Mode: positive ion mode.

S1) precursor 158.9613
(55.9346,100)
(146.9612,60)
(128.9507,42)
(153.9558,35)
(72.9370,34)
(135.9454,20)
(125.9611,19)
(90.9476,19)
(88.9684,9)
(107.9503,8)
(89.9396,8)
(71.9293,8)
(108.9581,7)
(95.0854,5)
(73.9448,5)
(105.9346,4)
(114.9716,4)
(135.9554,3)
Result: Reads as inorganic or metal-containing ion. Retention time: 3.5 min.

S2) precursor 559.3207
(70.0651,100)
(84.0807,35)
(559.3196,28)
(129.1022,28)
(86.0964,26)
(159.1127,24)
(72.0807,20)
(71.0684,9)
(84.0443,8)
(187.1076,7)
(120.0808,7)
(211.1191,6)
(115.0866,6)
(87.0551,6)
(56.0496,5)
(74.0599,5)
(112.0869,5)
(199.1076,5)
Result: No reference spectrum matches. Formula candidates: C27H47N2O10+ (score 0.16, explains 86%). By mass alone: 159.1127 C7H15N2O2+, 129.1022 C6H13N2O+, 120.0808 C8H10N+, 115.0866 C5H11N2O+, 112.0869 C5H10N3+, 87.0551 C3H7N2O+, 86.0964 C5H12N+, 84.0807 C5H10N+, 84.0443 C4H6NO+, 74.0599 C3H8NO+, 72.0807 C4H10N+, 70.0651 C4H8N+, 56.0496 C3H6N+. Possible markers: 86.0964 (leucine or isoleucine immonium), 84.0807 (lysine or pipecolate immonium), 70.0651 (proline immonium). Retention time: 3.5 min.

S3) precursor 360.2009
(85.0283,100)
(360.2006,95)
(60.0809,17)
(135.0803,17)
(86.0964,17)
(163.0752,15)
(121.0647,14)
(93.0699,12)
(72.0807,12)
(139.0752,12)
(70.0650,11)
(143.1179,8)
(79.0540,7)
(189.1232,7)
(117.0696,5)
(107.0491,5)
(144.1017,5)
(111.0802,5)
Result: A weak lead: CAR 10:2;O3, C17H29NO7, [M+H]+. Retention time: 3.5 min.
Annotated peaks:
- 60.0809: C3H10N+
- 70.0650: C4H8N+
- 72.0807: C4H10N+
- 79.0540: C6H7+
- 85.0283: C4H5O2+
- 86.0964: C5H12N+
- 93.0699: C7H9+
- 107.0491: C7H7O+
- 111.0802: C7H11O+
- 117.0696: C9H9+
- 121.0647: C8H9O+
- 135.0803: C9H11O+
- 139.0752: C8H11O2+
- 144.1017: C7H14NO2+
- 163.0752: C10H11O2+
- 360.2006: C17H30NO7+ precursor

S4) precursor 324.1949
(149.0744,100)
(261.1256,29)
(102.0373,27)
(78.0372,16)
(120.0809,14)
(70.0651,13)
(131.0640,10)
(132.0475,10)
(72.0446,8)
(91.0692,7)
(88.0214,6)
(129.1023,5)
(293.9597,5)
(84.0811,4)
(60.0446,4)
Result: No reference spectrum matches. Formula candidates: C13H30N3O4S+ (score 0.69, explains 91%). If right, neutral C13H29N3O4S, [M+H]+. If C13H30N3O4S+: fragments: 261.1256 C11H21N2O3S+, 149.0744 C5H13N2OS+, 132.0475 C5H10NOS+, 131.0640 C5H11N2S+, 129.1023 C6H13N2O+, 120.0809 C8H10N+, 102.0373 C4H8NS+, 88.0214 C3H6NS+, 84.0811 C5H10N+, 78.0372 C2H8NS+, 72.0446 C3H6NO+, 70.0651 C4H8N+. Retention time: 3.5 min.

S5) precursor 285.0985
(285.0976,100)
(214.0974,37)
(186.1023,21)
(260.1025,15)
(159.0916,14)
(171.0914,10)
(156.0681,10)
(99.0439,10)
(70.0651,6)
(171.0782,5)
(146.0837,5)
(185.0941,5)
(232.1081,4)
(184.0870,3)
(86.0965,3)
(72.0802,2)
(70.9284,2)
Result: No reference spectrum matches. Formula: undetermined. By mass alone: 171.0914 C11H11N2+, 159.0916 C10H11N2+, 99.0439 C5H7O2+, 86.0965 C5H12N+, 72.0802 C4H10N+, 70.0651 C4H8N+. Possible markers: 159.0916 (tryptophan immonium), 70.0651 (proline immonium). Retention time: 3.6 min.

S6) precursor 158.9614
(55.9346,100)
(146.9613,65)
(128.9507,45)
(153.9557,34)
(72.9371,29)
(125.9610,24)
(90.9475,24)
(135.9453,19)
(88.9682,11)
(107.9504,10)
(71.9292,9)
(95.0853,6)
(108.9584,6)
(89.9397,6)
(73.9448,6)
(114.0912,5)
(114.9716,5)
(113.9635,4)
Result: Reads as inorganic or metal-containing ion. Retention time: 3.6 min.

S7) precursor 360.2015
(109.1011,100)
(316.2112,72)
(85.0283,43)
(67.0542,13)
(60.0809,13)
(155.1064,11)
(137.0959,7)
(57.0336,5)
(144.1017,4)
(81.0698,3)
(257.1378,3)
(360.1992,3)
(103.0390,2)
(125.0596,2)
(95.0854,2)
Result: Ion formula probably C17H30NO7+. Class: Fatty Acyls. A better scan would help confirm this. Retention time: 3.7 min.
Annotated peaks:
- 57.0336: C3H5O+
- 60.0809: C3H10N+
- 67.0542: C5H7+
- 85.0283: C4H5O2+
- 109.1011: C8H13+
- 137.0959: C9H13O+
- 155.1064: C9H15O2+
- 316.2112: C16H30NO5+ (loss of CO2)
- 360.1992: C17H30NO7+ precursor

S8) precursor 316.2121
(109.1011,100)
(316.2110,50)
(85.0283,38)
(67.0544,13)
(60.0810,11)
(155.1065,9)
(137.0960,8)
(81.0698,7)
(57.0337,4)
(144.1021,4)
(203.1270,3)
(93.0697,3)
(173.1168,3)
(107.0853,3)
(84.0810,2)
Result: A weak lead: CAR 9:1;O, C16H29NO5, [M+H]+. Retention time: 3.7 min.
Annotated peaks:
- 57.0337: C3H5O+
- 60.0810: C3H10N+
- 67.0544: C5H7+
- 81.0698: C6H9+
- 85.0283: C4H5O2+
- 109.1011: C8H13+
- 137.0960: C9H13O+
- 144.1021: C7H14NO2+
- 155.1065: C9H15O2+
- 316.2110: C16H30NO5+ precursor

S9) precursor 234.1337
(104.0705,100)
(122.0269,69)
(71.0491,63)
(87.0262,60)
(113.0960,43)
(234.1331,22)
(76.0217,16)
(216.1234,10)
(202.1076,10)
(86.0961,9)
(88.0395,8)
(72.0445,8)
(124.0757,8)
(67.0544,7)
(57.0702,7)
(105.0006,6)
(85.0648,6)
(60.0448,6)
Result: Likely formula C10H19NO5 ([M+H]+, ion C10H20NO5+). Retention time: 3.7 min.
Annotated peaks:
- 57.0702: C4H9+
- 60.0448: C2H6NO+
- 67.0544: C5H7+
- 71.0491: C4H7O+
- 72.0445: C3H6NO+
- 85.0648: C5H9O+
- 86.0961: C5H12N+
- 88.0395: C3H6NO2+
- 104.0705: C4H10NO2+
- 113.0960: C7H13O+
- 124.0757: C7H10NO+
- 202.1076: C9H16NO4+ (loss of CH4O)
- 216.1234: C10H18NO4+ (loss of H2O)
- 234.1331: C10H20NO5+ precursor
Ranked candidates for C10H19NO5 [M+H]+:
- Hopantenic acid, CC(C)(CO)C(O)C(=O)NCCCC(=O)O 0.26
- CC(CNC(=O)C(O)C(C)(C)CO)C(=O)O 0.03
- not listed 0.71

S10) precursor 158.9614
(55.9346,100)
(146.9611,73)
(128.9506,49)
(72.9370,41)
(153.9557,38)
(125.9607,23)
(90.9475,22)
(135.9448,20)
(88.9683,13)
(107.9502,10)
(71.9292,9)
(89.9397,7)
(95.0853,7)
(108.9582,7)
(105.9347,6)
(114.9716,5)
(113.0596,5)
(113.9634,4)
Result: Reads as inorganic or metal-containing ion. Retention time: 3.7 min.

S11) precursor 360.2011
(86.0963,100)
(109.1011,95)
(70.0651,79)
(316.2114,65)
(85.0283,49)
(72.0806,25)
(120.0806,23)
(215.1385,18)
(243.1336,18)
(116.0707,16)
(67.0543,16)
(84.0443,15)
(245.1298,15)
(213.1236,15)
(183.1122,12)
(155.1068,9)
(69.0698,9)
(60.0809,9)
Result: Likely formula C17H29NO7 ([M+H]+, ion C17H30NO7+). A better scan would help confirm this. Retention time: 3.7 min.
Annotated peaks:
- 60.0809: C3H10N+
- 67.0543: C5H7+
- 69.0698: C5H9+
- 70.0651: C4H8N+
- 72.0806: C4H10N+
- 84.0443: C4H6NO+
- 85.0283: C4H5O2+
- 86.0963: C5H12N+
- 109.1011: C8H13+
- 116.0707: C5H10NO2+
- 120.0806: C8H10N+
- 155.1068: C9H15O2+
- 316.2114: C16H30NO5+ (loss of CO2)

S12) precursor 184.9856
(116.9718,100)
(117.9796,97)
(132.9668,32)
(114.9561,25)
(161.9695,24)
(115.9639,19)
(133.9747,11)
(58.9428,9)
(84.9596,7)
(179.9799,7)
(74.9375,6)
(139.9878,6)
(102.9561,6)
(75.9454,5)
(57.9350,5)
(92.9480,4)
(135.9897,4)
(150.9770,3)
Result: Reads as inorganic or metal-containing ion. Retention time: 3.7 min.

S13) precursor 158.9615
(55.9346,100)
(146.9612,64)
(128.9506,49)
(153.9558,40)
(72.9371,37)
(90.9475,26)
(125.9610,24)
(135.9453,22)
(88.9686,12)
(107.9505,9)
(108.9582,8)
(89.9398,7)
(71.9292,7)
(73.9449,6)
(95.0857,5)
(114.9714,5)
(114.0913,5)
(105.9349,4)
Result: Reads as inorganic or metal-containing ion. Retention time: 3.8 min.

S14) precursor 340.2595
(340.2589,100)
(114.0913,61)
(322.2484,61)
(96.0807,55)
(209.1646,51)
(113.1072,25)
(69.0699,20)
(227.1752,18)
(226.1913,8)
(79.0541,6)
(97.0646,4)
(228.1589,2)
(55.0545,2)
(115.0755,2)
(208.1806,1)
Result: [M+H]+ of C18H33N3O3, probably O=C1CCCCCNC(=O)CCCCCNC(=O)CCCCCN1. Class: Lactams. Retention time: 3.9 min.
Annotated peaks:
- 69.0699: C5H9+
- 79.0541: C6H7+
- 96.0807: C6H10N+
- 97.0646: C6H9O+
- 113.1072: C6H13N2+
- 114.0913: C6H12NO+
- 209.1646: C12H21N2O+
- 226.1913: C12H24N3O+
- 227.1752: C12H23N2O2+
- 322.2484: C18H32N3O2+ (loss of H2O)
- 340.2589: C18H34N3O3+ precursor
Ranked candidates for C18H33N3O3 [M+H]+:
- O=C1CCCCCNC(=O)CCCCCNC(=O)CCCCCN1 0.75
- not listed 0.25

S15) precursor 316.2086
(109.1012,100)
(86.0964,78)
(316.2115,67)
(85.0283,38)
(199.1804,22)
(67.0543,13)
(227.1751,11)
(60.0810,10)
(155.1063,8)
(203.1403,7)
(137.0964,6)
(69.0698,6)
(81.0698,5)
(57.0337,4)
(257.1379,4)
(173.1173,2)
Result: Likely formula C16H29NO5 ([M+H]+, ion C16H30NO5+). Retention time: 3.9 min.
Annotated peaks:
- 57.0337: C3H5O+
- 60.0810: C3H10N+
- 67.0543: C5H7+
- 69.0698: C5H9+
- 81.0698: C6H9+
- 85.0283: C4H5O2+
- 86.0964: C5H12N+
- 109.1012: C8H13+
- 137.0964: C9H13O+
- 155.1063: C9H15O2+
- 257.1379: C13H21O5+ (loss of C3H9N)
- 316.2115: C16H30NO5+ precursor

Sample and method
Organism: Mus musculus
Mass spectrometer: Q Exactive
Material: kidney
Extract: 70% methanol
Genotype: Baat knockout
Data set: BAAT knockout mouse metabolome
Keywords: Mouse, bile acid, BAAT
Repository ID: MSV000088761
